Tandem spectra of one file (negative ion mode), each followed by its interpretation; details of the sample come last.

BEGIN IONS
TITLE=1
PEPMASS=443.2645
50.009 26
53.038 29
59.014 100 C2H3O2-
290.033 23
END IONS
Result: Best ion formula, uncertain: C23H39O8-. The spectrum may be mixed. RT = 565 s Collision energy 30.

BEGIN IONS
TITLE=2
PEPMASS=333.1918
59.014 100 C2H3O2-
74.482 25
87.009 42 C3H3O3-
90.211 23
333.194 35 C16H29O7- (precursor)
END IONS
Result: Best ion formula, uncertain: C16H29O7-. The spectrum may be mixed. RT = 565 s Collision energy 30.

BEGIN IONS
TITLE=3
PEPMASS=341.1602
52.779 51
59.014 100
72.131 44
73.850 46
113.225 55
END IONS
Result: The ion is C17H25O7-. A better scan would help confirm this. The spectrum may be mixed. RT = 565 s Collision energy 30.

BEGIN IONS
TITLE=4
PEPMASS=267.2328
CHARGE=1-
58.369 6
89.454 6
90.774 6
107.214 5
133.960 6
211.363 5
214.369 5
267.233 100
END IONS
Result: The ion is C17H31O2-. Possibly formed in the source. RT = 565 s Collision energy 30.

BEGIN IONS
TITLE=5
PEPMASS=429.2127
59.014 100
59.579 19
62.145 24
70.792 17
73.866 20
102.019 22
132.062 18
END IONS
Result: Best ion formula, uncertain: C21H33O9-. A better scan would help confirm this. Much of the strong signal is not assigned to this ion. The spectrum may be mixed. RT = 566 s Collision energy 30.

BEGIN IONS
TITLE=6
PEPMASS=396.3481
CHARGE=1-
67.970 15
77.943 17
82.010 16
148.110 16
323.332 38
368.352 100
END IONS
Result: Best ion formula, uncertain: C24H46NO3-. RT = 566 s Collision energy 30.

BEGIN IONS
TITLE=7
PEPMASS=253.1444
65.266 13
65.729 12
113.696 12
136.381 11
209.155 100 C13H21O2- (CO2 lost)
END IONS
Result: C14H21O4-; most likely C14H22O4 as [M-H]-. No structure assigned. A better scan would help confirm this. The spectrum may be mixed. RT = 567 s Collision energy 30.
Chance of each structure for C14H22O4 [M-H]-: C=C1C(=O)OC(CCCCCCCC)C1C(=O)O, p=23%; 4-methyl-2-octyl-5-oxo-2H-furan-3-carboxylic acid, CCCCCCCCC1OC(=O)C(C)=C1C(=O)O, p=4%; other, p=73%

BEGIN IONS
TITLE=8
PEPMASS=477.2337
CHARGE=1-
54.234 25
59.014 100 C2H3O2-
113.061 38 C6H9O2-
120.501 24
140.799 23
286.740 27
END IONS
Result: The ion is C22H37O11-. The spectrum may be mixed. RT = 567 s Collision energy 30.

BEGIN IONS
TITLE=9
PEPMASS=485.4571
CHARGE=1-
59.014 100 C2H3O2-
154.010 6
156.980 5
END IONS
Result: Best ion formula, uncertain: C30H61O4-. RT = 567 s Collision energy 30.

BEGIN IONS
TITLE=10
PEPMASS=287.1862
57.035 4 C3H5O-
59.014 100 C2H3O2-
185.963 4
203.974 10
227.973 18
287.187 5 C15H27O5- (precursor)
END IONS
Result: The ion is C15H27O5-. A better scan would help confirm this. The spectrum may be mixed. RT = 567 s Collision energy 30.

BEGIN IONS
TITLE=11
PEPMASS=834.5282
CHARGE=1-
241.192 11
257.228 26 C19H29-
295.265 91 C19H35O2-
301.217 100 C20H29O2-
486.502 13
550.316 15 C26H49NO9P-
755.384 14
834.530 35 C46H77NO10P- (precursor)
END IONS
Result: Best ion formula, uncertain: C46H77NO10P-. A better scan would help confirm this. RT = 567 s Collision energy 30.

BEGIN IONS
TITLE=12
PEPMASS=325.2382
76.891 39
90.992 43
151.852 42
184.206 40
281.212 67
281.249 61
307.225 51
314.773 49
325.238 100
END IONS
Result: Best ion formula, uncertain: C19H33O4-. The spectrum may be mixed. RT = 567 s Collision energy 30.

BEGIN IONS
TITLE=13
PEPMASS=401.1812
54.388 17
57.034 22 C3H5O-
59.014 100 C2H3O2-
77.856 16
116.810 17
307.576 16
END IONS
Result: The ion is C19H29O9-. The spectrum may be mixed. RT = 568 s Collision energy 30.

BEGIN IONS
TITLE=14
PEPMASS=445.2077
54.027 16
57.035 22 C3H5O-
59.014 100 C2H3O2-
87.995 14
89.977 17
113.061 18 C6H9O2-
395.736 20
END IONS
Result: Best ion formula, uncertain: C21H33O10-. The spectrum may be mixed. RT = 568 s Collision energy 30.

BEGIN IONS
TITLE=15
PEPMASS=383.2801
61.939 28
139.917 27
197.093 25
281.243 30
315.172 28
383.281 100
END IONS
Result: The ion is C22H39O5-. A better scan would help confirm this. Much of the strong signal is not assigned to this ion. The spectrum may be mixed. RT = 568 s Collision energy 30.

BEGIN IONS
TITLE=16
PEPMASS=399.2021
59.014 100 C2H3O2-
93.879 26
296.334 30
END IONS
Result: Best ion formula, uncertain: C20H31O8-. The spectrum may be mixed. RT = 568 s Collision energy 30.

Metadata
Instrument: Thermo Orbitrap ID-X Tribrid
Preparation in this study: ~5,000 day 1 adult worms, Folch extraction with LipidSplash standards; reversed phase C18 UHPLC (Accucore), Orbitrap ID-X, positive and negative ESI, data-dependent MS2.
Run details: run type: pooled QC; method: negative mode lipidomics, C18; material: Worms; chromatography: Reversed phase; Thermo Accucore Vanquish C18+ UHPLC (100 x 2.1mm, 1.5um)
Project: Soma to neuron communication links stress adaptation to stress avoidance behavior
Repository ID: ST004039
